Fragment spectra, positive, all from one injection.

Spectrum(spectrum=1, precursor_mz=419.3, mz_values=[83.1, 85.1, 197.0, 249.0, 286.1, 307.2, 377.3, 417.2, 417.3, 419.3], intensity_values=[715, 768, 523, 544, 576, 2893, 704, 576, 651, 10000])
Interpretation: Best ion formula, uncertain: C24H44NaO4+. This scan alone may not settle the call. Retention time: 2140 s.

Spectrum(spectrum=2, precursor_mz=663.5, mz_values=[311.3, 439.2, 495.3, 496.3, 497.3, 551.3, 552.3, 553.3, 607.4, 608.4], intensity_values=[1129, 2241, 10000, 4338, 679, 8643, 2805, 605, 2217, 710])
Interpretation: [M+H]+ of C42H63O4P, probably Tris(2,4-di-tert-butylphenyl)phosphate, CC(C)(C)c1ccc(OP(=O)(Oc2ccc(C(C)(C)C)cc2C(C)(C)C)Oc2ccc(C(C)(C)C)cc2C(C)(C)C)c(C(C)(C)C)c1. Class: Organic phosphoric acids and derivatives. Retention time: 2188 s.
Possible structures for C42H63O4P [M+H]+ (probability): 0.83 Tris(2,4-di-tert-butylphenyl)phosphate, CC(C)(C)c1ccc(OP(=O)(Oc2ccc(C(C)(C)C)cc2C(C)(C)C)Oc2ccc(C(C)(C)C)cc2C(C)(C)C)c(C(C)(C)C)c1; 0.17 something else

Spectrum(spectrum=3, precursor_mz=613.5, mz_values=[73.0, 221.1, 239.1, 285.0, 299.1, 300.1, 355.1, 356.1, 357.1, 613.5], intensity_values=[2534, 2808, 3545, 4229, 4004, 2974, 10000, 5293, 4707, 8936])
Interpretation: Likely siloxane background ion. Retention time: 2177 s.

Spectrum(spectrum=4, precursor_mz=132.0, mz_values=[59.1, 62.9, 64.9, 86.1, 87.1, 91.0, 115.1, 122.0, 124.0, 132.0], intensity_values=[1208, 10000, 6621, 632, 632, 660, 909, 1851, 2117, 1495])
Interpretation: Likely inorganic or metal-containing ion. Retention time: 2154 s.

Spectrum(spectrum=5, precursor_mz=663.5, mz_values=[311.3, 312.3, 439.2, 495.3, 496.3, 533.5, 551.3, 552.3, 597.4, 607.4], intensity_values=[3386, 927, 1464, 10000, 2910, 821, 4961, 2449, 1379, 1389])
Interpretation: [M+H]+ of C42H63O4P, probably Tris(2,4-di-tert-butylphenyl)phosphate, CC(C)(C)c1ccc(OP(=O)(Oc2ccc(C(C)(C)C)cc2C(C)(C)C)Oc2ccc(C(C)(C)C)cc2C(C)(C)C)c(C(C)(C)C)c1. Class: Organic phosphoric acids and derivatives. Retention time: 2184 s.
Possible structures for C42H63O4P [M+H]+ (probability): 0.78 Tris(2,4-di-tert-butylphenyl)phosphate, CC(C)(C)c1ccc(OP(=O)(Oc2ccc(C(C)(C)C)cc2C(C)(C)C)Oc2ccc(C(C)(C)C)cc2C(C)(C)C)c(C(C)(C)C)c1; 0.22 something else

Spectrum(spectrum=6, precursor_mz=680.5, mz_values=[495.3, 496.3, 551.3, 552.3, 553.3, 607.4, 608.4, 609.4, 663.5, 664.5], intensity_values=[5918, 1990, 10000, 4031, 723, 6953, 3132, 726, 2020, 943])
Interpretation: [M+NH4]+ of C42H63O4P, probably Tris(2,4-di-tert-butylphenyl)phosphate, CC(C)(C)c1ccc(OP(=O)(Oc2ccc(C(C)(C)C)cc2C(C)(C)C)Oc2ccc(C(C)(C)C)cc2C(C)(C)C)c(C(C)(C)C)c1. Class: Organic phosphoric acids and derivatives. Retention time: 2194 s.
Possible structures for C42H63O4P [M+NH4]+ (probability): 0.80 Tris(2,4-di-tert-butylphenyl)phosphate, CC(C)(C)c1ccc(OP(=O)(Oc2ccc(C(C)(C)C)cc2C(C)(C)C)Oc2ccc(C(C)(C)C)cc2C(C)(C)C)c(C(C)(C)C)c1; 0.20 something else

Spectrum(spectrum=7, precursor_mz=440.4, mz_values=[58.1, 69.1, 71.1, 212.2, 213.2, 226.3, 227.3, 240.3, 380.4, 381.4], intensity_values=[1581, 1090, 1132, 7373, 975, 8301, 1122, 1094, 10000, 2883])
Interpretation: Likely formula C28H57NO2 ([M+H]+, ion C28H58NO2+). Retention time: 2162 s.

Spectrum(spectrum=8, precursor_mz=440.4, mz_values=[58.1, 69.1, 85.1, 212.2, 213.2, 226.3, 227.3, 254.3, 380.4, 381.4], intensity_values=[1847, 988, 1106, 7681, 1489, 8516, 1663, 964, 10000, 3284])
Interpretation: Likely formula C28H57NO2 ([M+H]+, ion C28H58NO2+). Retention time: 2164 s.

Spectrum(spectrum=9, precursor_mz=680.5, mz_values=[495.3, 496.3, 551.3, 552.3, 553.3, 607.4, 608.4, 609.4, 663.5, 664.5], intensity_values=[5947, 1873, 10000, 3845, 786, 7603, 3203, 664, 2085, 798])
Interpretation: [M+NH4]+ of C42H63O4P, probably Tris(2,4-di-tert-butylphenyl)phosphate, CC(C)(C)c1ccc(OP(=O)(Oc2ccc(C(C)(C)C)cc2C(C)(C)C)Oc2ccc(C(C)(C)C)cc2C(C)(C)C)c(C(C)(C)C)c1. Class: Organic phosphoric acids and derivatives. Retention time: 2193 s.
Possible structures for C42H63O4P [M+NH4]+ (probability): 0.80 Tris(2,4-di-tert-butylphenyl)phosphate, CC(C)(C)c1ccc(OP(=O)(Oc2ccc(C(C)(C)C)cc2C(C)(C)C)Oc2ccc(C(C)(C)C)cc2C(C)(C)C)c(C(C)(C)C)c1; 0.20 something else

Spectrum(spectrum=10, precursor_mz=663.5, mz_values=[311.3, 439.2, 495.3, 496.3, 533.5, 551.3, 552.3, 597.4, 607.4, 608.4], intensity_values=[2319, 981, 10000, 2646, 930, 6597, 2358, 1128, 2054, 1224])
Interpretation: [M+H]+ of C42H63O4P, probably Tris(2,4-di-tert-butylphenyl)phosphate, CC(C)(C)c1ccc(OP(=O)(Oc2ccc(C(C)(C)C)cc2C(C)(C)C)Oc2ccc(C(C)(C)C)cc2C(C)(C)C)c(C(C)(C)C)c1. Class: Organic phosphoric acids and derivatives. Retention time: 2185 s.
Possible structures for C42H63O4P [M+H]+ (probability): 0.80 Tris(2,4-di-tert-butylphenyl)phosphate, CC(C)(C)c1ccc(OP(=O)(Oc2ccc(C(C)(C)C)cc2C(C)(C)C)Oc2ccc(C(C)(C)C)cc2C(C)(C)C)c(C(C)(C)C)c1; 0.20 something else

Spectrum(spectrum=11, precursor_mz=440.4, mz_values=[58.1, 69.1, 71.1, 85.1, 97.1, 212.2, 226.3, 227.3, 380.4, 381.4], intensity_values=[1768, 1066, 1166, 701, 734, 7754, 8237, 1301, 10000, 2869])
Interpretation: Likely formula C28H57NO2 ([M+H]+, ion C28H58NO2+). Retention time: 2158 s.

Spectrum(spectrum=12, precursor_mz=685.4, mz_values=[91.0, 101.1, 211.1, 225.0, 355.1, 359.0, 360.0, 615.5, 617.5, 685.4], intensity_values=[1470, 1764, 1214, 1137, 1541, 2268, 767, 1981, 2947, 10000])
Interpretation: Best ion formula, uncertain: C42H63NaO4P+. Another ion of the same compound would help confirm this. Retention time: 2179 s.

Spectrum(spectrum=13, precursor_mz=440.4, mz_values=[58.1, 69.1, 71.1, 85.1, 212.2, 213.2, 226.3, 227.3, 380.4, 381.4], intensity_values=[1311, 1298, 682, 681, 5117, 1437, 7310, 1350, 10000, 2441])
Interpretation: Likely formula C28H57NO2 ([M+H]+, ion C28H58NO2+). Retention time: 2127 s.

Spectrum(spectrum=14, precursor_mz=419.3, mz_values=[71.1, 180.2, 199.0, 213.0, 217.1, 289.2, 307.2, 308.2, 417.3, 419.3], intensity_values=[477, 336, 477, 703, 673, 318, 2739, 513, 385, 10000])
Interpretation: Best ion formula, uncertain: C24H44NaO4+. This scan alone may not settle the call. Retention time: 2145 s.
Possible structures for C24H44O4 [M+Na]+ (probability): 0.14 bis(2-ethylhexyl) cyclohexane-1,2-dicarboxylate, CCCCC(CC)COC(=O)C1CCCCC1C(=O)OCC(CC)CCCC; 0.03 bis(2-ethylhexyl) cyclohexane-1,4-dicarboxylate, CCCCC(CC)COC(=O)C1CCC(C(=O)OCC(CC)CCCC)CC1; 0.83 something else

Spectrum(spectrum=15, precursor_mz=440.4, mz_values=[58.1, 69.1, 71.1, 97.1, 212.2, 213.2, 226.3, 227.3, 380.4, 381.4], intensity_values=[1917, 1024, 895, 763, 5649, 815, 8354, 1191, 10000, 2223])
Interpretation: Likely formula C28H57NO2 ([M+H]+, ion C28H58NO2+). Retention time: 2143 s.

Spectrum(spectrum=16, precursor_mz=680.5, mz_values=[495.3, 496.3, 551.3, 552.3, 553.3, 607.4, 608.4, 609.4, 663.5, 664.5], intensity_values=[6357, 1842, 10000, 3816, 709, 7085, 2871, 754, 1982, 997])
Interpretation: [M+NH4]+ of C42H63O4P, probably Tris(2,4-di-tert-butylphenyl)phosphate, CC(C)(C)c1ccc(OP(=O)(Oc2ccc(C(C)(C)C)cc2C(C)(C)C)Oc2ccc(C(C)(C)C)cc2C(C)(C)C)c(C(C)(C)C)c1. Class: Organic phosphoric acids and derivatives. Retention time: 2190 s.
Possible structures for C42H63O4P [M+NH4]+ (probability): 0.80 Tris(2,4-di-tert-butylphenyl)phosphate, CC(C)(C)c1ccc(OP(=O)(Oc2ccc(C(C)(C)C)cc2C(C)(C)C)Oc2ccc(C(C)(C)C)cc2C(C)(C)C)c(C(C)(C)C)c1; 0.20 something else

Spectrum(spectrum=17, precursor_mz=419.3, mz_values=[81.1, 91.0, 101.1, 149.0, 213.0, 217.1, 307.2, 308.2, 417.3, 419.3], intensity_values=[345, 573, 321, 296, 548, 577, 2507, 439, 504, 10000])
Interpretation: Best ion formula, uncertain: C24H44NaO4+. This scan alone may not settle the call. Retention time: 2149 s.
Possible structures for C24H44O4 [M+Na]+ (probability): 0.14 bis(2-ethylhexyl) cyclohexane-1,2-dicarboxylate, CCCCC(CC)COC(=O)C1CCCCC1C(=O)OCC(CC)CCCC; 0.03 bis(2-ethylhexyl) cyclohexane-1,4-dicarboxylate, CCCCC(CC)COC(=O)C1CCC(C(=O)OCC(CC)CCCC)CC1; 0.83 something else

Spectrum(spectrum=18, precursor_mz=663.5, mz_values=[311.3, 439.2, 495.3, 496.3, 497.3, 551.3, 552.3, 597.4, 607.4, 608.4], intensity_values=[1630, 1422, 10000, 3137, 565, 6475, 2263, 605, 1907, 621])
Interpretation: [M+H]+ of C42H63O4P, probably Tris(2,4-di-tert-butylphenyl)phosphate, CC(C)(C)c1ccc(OP(=O)(Oc2ccc(C(C)(C)C)cc2C(C)(C)C)Oc2ccc(C(C)(C)C)cc2C(C)(C)C)c(C(C)(C)C)c1. Class: Organic phosphoric acids and derivatives. Retention time: 2187 s.
Possible structures for C42H63O4P [M+H]+ (probability): 0.82 Tris(2,4-di-tert-butylphenyl)phosphate, CC(C)(C)c1ccc(OP(=O)(Oc2ccc(C(C)(C)C)cc2C(C)(C)C)Oc2ccc(C(C)(C)C)cc2C(C)(C)C)c(C(C)(C)C)c1; 0.18 something else

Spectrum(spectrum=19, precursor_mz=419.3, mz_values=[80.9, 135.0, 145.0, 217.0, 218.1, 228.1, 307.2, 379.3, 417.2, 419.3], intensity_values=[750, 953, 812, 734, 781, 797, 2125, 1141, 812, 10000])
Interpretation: Best ion formula, uncertain: C24H44NaO4+. This scan alone may not settle the call. Retention time: 2136 s.

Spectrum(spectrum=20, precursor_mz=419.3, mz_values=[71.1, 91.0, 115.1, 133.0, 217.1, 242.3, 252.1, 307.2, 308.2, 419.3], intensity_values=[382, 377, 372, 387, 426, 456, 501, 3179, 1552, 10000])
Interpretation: Best ion formula, uncertain: C24H44NaO4+. Retention time: 2146 s.
Possible structures for C24H44O4 [M+Na]+ (probability): 0.20 bis(2-ethylhexyl) cyclohexane-1,2-dicarboxylate, CCCCC(CC)COC(=O)C1CCCCC1C(=O)OCC(CC)CCCC; 0.07 bis(2-ethylhexyl) cyclohexane-1,3-dicarboxylate, CCCCC(CC)COC(=O)C1CCCC(C(=O)OCC(CC)CCCC)C1; 0.05 bis(2-ethylhexyl) cyclohexane-1,4-dicarboxylate, CCCCC(CC)COC(=O)C1CCC(C(=O)OCC(CC)CCCC)CC1; 0.03 bis(6-methylheptyl) cyclohexane-1,2-dicarboxylate, CC(C)CCCCCOC(=O)C1CCCCC1C(=O)OCCCCCC(C)C; 0.65 something else

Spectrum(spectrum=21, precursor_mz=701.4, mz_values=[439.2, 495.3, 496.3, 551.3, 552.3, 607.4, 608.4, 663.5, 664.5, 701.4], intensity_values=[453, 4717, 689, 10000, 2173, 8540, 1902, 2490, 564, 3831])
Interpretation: [M+K]+ of C42H63O4P, probably Tris(2,4-di-tert-butylphenyl)phosphate, CC(C)(C)c1ccc(OP(=O)(Oc2ccc(C(C)(C)C)cc2C(C)(C)C)Oc2ccc(C(C)(C)C)cc2C(C)(C)C)c(C(C)(C)C)c1. Another ion of the same compound would help confirm this. Retention time: 2202 s.

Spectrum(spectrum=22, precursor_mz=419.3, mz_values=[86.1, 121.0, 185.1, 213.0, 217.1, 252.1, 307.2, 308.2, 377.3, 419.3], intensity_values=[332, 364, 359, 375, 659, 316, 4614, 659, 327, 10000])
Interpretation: Best ion formula, uncertain: C24H44NaO4+. Retention time: 2148 s.
Possible structures for C24H44O4 [M+Na]+ (probability): 0.19 bis(2-ethylhexyl) cyclohexane-1,2-dicarboxylate, CCCCC(CC)COC(=O)C1CCCCC1C(=O)OCC(CC)CCCC; 0.81 something else

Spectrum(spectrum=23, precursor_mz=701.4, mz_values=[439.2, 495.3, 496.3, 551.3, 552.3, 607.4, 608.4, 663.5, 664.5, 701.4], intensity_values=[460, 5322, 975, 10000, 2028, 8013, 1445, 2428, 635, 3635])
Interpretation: Tentatively Tris(2,4-di-tert-butylphenyl)phosphate, CC(C)(C)c1ccc(OP(=O)(Oc2ccc(C(C)(C)C)cc2C(C)(C)C)Oc2ccc(C(C)(C)C)cc2C(C)(C)C)c(C(C)(C)C)c1 (C42H63O4P, [M+K]+). Another ion of the same compound would help confirm this. Retention time: 2200 s.

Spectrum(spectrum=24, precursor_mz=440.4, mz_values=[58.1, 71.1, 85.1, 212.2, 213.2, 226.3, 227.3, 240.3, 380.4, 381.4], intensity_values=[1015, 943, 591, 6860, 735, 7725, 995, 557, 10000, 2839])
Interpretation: Likely formula C28H57NO2 ([M+H]+, ion C28H58NO2+). Retention time: 2161 s.

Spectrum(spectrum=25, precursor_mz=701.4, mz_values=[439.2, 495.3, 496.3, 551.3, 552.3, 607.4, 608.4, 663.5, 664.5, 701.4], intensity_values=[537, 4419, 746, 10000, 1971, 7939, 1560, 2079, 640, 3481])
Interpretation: [M+K]+ of C42H63O4P, probably Tris(2,4-di-tert-butylphenyl)phosphate, CC(C)(C)c1ccc(OP(=O)(Oc2ccc(C(C)(C)C)cc2C(C)(C)C)Oc2ccc(C(C)(C)C)cc2C(C)(C)C)c(C(C)(C)C)c1. Another ion of the same compound would help confirm this. Retention time: 2199 s.

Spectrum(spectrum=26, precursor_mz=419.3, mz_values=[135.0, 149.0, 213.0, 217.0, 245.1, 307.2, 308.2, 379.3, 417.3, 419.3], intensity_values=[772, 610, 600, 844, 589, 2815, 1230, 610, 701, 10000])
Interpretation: Best ion formula, uncertain: C24H44NaO4+. Retention time: 2138 s.

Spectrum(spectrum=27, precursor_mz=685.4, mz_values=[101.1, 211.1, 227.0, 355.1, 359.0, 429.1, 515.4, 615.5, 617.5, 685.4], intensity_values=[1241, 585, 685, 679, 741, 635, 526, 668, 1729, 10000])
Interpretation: Composition C42H63NaO4P+; not identified further. Another ion of the same compound would help confirm this. Retention time: 2180 s.

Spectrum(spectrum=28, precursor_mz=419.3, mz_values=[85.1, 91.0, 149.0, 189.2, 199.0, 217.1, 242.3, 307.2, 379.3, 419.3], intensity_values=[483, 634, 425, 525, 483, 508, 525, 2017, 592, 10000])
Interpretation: Best ion formula, uncertain: C24H44NaO4+. This scan alone may not settle the call. Retention time: 2137 s.

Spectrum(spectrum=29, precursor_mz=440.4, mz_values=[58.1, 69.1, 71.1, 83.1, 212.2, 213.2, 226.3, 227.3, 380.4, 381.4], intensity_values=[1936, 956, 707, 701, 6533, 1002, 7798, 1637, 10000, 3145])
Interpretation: Likely formula C28H57NO2 ([M+H]+, ion C28H58NO2+). Retention time: 2159 s.

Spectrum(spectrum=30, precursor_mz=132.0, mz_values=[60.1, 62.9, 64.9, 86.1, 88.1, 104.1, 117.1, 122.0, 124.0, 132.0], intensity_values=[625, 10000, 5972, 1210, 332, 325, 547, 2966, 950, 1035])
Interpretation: Likely inorganic or metal-containing ion. Retention time: 2142 s.

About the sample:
MS platform: maXis
Run type: blank
Data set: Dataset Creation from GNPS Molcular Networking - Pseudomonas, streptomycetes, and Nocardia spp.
